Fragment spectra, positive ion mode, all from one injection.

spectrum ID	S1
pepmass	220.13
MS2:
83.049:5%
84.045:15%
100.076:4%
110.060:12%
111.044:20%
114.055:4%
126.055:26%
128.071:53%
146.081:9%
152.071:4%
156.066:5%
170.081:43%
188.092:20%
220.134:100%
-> Small ions: 146.081 C6H12NO3+, 128.071 C6H10NO2+, 126.055 C6H8NO2+, 114.055 C5H8NO2+, 111.044 C6H7O2+, 110.060 C6H8NO+, 100.076 C5H10NO+, 84.045 C4H6NO+, 83.049 C5H7O+. Formula: undetermined. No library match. Retention time: 1.3 min.

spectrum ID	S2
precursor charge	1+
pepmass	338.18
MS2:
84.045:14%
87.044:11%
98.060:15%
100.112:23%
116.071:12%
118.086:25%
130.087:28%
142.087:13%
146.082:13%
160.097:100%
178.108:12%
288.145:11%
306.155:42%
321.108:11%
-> Small ions: 160.097 C7H14NO3+, 146.082 C6H12NO3+, 142.087 C7H12NO2+, 130.087 C6H12NO2+, 118.086 C5H12NO2+, 116.071 C5H10NO2+, 100.112 C6H14N+, 98.060 C5H8NO+, 87.044 C4H7O2+, 84.045 C4H6NO+. Formula: undetermined. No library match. Retention time: 1.3 min.

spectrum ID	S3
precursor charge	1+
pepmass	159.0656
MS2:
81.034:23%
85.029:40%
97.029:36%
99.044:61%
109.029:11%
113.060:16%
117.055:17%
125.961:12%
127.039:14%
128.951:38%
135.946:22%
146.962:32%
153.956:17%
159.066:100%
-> Small ions: 127.039 C6H7O3+, 117.055 C5H9O3+, 113.060 C6H9O2+, 99.044 C5H7O2+, 97.029 C5H5O2+, 85.029 C4H5O2+, 81.034 C5H5O+. Formula: undetermined. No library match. Retention time: 1.4 min.

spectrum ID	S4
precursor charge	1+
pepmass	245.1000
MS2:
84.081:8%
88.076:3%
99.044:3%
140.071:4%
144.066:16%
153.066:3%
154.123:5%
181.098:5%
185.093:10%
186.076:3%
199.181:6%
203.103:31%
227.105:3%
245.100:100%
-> Small ions: 153.066 C7H9N2O2+, 140.071 C7H10NO2+, 99.044 C5H7O2+, 88.076 C4H10NO+, 84.081 C5H10N+. Formula: undetermined. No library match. Retention time: 1.4 min.

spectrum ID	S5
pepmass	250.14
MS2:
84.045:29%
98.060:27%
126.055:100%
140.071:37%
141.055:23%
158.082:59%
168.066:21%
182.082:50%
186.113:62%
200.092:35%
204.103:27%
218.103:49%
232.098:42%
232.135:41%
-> Small ions: 158.082 C7H12NO3+, 141.055 C7H9O3+, 140.071 C7H10NO2+, 126.055 C6H8NO2+, 98.060 C5H8NO+, 84.045 C4H6NO+. Formula: undetermined. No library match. Retention time: 1.5 min.

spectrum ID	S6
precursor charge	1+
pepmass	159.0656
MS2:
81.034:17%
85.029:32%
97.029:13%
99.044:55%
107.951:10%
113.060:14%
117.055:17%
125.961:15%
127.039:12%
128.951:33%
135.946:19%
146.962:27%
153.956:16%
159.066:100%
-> Small ions: 127.039 C6H7O3+, 117.055 C5H9O3+, 113.060 C6H9O2+, 99.044 C5H7O2+, 97.029 C5H5O2+, 85.029 C4H5O2+, 81.034 C5H5O+. Formula: undetermined. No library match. Retention time: 1.6 min.

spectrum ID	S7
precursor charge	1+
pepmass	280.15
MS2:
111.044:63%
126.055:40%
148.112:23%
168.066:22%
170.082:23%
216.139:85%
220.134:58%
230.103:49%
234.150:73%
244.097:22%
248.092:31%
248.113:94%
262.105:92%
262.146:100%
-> Formula: undetermined. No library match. Retention time: 1.4 min.

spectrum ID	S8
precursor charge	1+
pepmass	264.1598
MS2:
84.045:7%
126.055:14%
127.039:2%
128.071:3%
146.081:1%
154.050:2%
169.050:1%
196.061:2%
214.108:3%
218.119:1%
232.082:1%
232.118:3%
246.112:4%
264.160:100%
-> Small ions: 154.050 C7H8NO3+, 146.081 C6H12NO3+, 128.071 C6H10NO2+, 127.039 C6H7O3+, 126.055 C6H8NO2+, 84.045 C4H6NO+. Formula: undetermined. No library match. Retention time: 1.4 min.

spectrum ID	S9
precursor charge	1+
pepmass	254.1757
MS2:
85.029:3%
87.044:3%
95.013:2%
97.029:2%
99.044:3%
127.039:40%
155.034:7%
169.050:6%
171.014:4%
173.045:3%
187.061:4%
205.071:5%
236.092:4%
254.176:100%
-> Small ions: 127.039 C6H7O3+, 99.044 C5H7O2+, 97.029 C5H5O2+, 95.013 C5H3O2+, 87.044 C4H7O2+, 85.029 C4H5O2+. Formula: undetermined. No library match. Retention time: 1.5 min.

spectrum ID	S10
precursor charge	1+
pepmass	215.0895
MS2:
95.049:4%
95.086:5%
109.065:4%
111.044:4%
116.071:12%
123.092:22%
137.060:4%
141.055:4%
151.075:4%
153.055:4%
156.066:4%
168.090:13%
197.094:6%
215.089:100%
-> Small ions: 156.066 C7H10NO3+, 141.055 C7H9O3+, 123.092 C7H11N2+, 109.065 C7H9O+, 95.086 C7H11+. Formula: undetermined. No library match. Retention time: 1.3 min.

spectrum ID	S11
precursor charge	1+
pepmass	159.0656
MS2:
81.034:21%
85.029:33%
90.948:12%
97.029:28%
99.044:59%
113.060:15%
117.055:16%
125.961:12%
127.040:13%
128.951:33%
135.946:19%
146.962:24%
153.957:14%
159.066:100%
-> Small ions: 127.040 C6H7O3+, 117.055 C5H9O3+, 113.060 C6H9O2+, 99.044 C5H7O2+, 97.029 C5H5O2+, 85.029 C4H5O2+, 81.034 C5H5O+. Formula: undetermined. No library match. Retention time: 1.5 min.

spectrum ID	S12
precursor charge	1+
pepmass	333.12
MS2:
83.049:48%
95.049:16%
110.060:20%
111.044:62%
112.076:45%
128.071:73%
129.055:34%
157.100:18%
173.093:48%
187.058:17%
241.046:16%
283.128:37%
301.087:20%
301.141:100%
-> Small ions: 173.093 C7H13N2O3+, 129.055 C6H9O3+, 128.071 C6H10NO2+, 112.076 C6H10NO+, 111.044 C6H7O2+, 110.060 C6H8NO+, 95.049 C6H7O+, 83.049 C5H7O+. Formula: undetermined. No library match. Retention time: 1.4 min.

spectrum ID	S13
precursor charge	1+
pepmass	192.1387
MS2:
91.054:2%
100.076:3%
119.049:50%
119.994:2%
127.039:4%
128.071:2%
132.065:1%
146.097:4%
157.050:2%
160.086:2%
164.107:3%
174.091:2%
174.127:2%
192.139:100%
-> Small ions: 164.107 C10H14NO+, 146.097 C10H12N+, 100.076 C5H10NO+. Formula: undetermined. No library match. Retention time: 1.3 min.

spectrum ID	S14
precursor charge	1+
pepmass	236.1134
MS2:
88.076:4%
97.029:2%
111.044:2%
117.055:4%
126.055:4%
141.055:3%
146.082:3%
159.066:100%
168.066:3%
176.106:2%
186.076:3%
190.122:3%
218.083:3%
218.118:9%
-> Small ions: 159.066 C7H11O4+. Formula: undetermined. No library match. Retention time: 1.4 min.

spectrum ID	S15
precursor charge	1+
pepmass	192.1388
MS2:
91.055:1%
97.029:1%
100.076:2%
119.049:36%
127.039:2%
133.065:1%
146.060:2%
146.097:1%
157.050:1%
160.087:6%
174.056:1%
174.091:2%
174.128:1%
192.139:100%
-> Small ions: 100.076 C5H10NO+. Formula: undetermined. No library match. Retention time: 1.5 min.

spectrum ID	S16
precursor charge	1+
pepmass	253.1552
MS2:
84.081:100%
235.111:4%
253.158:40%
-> Small ions: 84.081 C5H10N+. Formula: undetermined. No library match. Retention time: 1.3 min.

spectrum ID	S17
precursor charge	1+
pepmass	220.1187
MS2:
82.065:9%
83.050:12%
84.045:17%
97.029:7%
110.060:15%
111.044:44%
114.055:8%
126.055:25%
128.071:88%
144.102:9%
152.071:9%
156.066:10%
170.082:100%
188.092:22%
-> Small ions: 144.102 C7H14NO2+, 128.071 C6H10NO2+, 114.055 C5H8NO2+, 84.045 C4H6NO+, 83.050 C5H7O+, 82.065 C5H8N+. Formula: undetermined. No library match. Retention time: 1.5 min.

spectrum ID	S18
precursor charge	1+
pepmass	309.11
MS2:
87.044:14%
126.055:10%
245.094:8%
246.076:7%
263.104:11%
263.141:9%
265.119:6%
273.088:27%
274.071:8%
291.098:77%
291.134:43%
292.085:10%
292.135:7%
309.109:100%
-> Small ions: 126.055 C6H8NO2+, 87.044 C4H7O2+. Formula: undetermined. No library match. Retention time: 1.5 min.

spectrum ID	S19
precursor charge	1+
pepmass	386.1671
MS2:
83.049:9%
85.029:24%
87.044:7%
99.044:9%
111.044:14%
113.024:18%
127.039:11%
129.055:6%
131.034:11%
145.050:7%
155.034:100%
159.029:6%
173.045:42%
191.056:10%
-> Small ions: 173.045 C7H9O5+, 159.029 C6H7O5+, 155.034 C7H7O4+, 131.034 C5H7O4+, 129.055 C6H9O3+, 127.039 C6H7O3+, 113.024 C5H5O3+, 111.044 C6H7O2+, 99.044 C5H7O2+, 87.044 C4H7O2+, 85.029 C4H5O2+, 83.049 C5H7O+. Formula: undetermined. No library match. Retention time: 1.5 min.

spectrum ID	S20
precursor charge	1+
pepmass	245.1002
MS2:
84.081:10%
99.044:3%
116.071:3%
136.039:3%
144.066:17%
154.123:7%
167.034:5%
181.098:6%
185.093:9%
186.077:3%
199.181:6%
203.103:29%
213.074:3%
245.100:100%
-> Small ions: 116.071 C5H10NO2+, 99.044 C5H7O2+, 84.081 C5H10N+. Formula: undetermined. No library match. Retention time: 1.5 min.

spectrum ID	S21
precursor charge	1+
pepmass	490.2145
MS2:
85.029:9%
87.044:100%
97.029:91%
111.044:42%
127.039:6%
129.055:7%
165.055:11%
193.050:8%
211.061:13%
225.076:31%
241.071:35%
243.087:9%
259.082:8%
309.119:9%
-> Small ions: 129.055 C6H9O3+, 127.039 C6H7O3+, 111.044 C6H7O2+, 97.029 C5H5O2+, 87.044 C4H7O2+, 85.029 C4H5O2+. Formula: undetermined. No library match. Retention time: 1.5 min.

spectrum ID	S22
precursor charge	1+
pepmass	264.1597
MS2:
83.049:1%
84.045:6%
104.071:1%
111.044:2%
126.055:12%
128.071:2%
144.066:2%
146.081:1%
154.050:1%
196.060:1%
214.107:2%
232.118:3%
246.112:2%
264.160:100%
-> Small ions: 154.050 C7H8NO3+, 146.081 C6H12NO3+, 144.066 C6H10NO3+, 128.071 C6H10NO2+, 126.055 C6H8NO2+, 111.044 C6H7O2+, 104.071 C4H10NO2+, 84.045 C4H6NO+, 83.049 C5H7O+. Formula: undetermined. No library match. Retention time: 1.3 min.

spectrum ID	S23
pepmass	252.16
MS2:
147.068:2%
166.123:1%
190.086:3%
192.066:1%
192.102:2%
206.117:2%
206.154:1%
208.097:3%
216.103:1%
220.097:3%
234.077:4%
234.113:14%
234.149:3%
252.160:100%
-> Small ions: 166.123 C10H16NO+. Formula: undetermined. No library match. Retention time: 1.4 min.

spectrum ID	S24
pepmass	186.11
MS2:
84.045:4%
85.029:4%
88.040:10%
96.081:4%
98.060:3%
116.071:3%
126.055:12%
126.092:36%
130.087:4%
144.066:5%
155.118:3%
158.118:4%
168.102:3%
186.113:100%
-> Small ions: 130.087 C6H12NO2+, 126.055 C6H8NO2+, 116.071 C5H10NO2+. Formula: undetermined. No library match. Retention time: 1.4 min.

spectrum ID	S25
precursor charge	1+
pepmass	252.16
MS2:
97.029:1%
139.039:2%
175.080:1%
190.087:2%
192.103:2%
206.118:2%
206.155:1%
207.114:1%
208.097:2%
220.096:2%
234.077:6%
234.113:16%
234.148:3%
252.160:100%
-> Small ions: 139.039 C7H7O3+, 97.029 C5H5O2+. Formula: undetermined. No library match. Retention time: 1.5 min.

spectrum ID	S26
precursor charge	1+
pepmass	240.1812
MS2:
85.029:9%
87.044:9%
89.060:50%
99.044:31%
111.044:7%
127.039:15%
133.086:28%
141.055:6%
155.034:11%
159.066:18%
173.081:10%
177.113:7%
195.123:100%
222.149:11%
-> Formula: undetermined. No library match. Retention time: 1.5 min.

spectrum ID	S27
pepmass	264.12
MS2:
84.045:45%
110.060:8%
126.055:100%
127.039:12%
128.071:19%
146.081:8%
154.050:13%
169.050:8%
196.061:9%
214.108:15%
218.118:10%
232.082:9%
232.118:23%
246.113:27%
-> Small ions: 154.050 C7H8NO3+, 146.081 C6H12NO3+, 128.071 C6H10NO2+, 127.039 C6H7O3+, 126.055 C6H8NO2+, 110.060 C6H8NO+, 84.045 C4H6NO+. Formula: undetermined. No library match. Retention time: 1.4 min.

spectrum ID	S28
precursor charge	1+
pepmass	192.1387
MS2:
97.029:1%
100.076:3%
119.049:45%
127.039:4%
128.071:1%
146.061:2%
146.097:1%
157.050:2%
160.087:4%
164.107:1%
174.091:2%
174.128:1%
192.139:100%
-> Small ions: 100.076 C5H10NO+. Formula: undetermined. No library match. Retention time: 1.4 min.

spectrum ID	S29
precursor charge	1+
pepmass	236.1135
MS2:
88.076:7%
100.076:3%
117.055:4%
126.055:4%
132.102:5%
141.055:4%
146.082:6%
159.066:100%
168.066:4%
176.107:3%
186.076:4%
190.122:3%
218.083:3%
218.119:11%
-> Small ions: 159.066 C7H11O4+, 146.082 C6H12NO3+, 88.076 C4H10NO+. Formula: undetermined. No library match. Retention time: 1.5 min.

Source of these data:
Source given for the study: environmental samples
MS platform: Q Exactive
Setting: coral reef, Moorea
Material: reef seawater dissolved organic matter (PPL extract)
Extract: solid-phase extraction (PPL)
Project: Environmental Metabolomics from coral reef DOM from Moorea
